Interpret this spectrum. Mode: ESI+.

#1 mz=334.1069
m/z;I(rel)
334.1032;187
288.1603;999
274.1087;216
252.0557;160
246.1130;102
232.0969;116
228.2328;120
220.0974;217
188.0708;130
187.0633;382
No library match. Formula: undetermined. Elutes at 11.1 min.

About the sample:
Source given for the study: cereal vinegar sediment (food)
Mass spectrometer: Q Exactive HF-X
Sample: material: cereal vinegar sediment; method: positive mode, HSS T3, Q Exactive HF-X; extract: 80% methanol
Data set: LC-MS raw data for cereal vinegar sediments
